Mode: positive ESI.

{"Id": "F1", "Charge": "1+", "PrecMz": 219.1748, "mz_array": [152.9678, 159.1169, 203.1427, 219.1746], "intensity_array": [56, 60, 164, 1000], "ann": ["", "C12H15+", "C14H19O+", "precursor"]}
Annotation: Tentative composition C15H23O+. Retention 4.1 min.

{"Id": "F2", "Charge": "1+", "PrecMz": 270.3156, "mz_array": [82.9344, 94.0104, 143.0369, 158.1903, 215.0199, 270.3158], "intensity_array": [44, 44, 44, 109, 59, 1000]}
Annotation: Composition C18H40N+; not identified further. Retention 6.0 min.

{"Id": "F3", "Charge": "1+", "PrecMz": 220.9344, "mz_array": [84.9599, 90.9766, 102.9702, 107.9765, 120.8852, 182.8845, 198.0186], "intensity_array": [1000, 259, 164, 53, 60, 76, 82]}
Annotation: Reads as inorganic or metal-containing ion. Retention 12.0 min.

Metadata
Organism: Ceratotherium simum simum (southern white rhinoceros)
MS platform: Q Exactive
Method: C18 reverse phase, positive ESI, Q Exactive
Material: feces
Sex: female
Setting: zoo
Latitude and longitude as deposited: 32.88 N, 117.23 W
Extract: methanol-water (1:1)
Health: healthy
Data set: SD Zoo - Rhino fecal samples 2019
Tags: Rhino, fecal
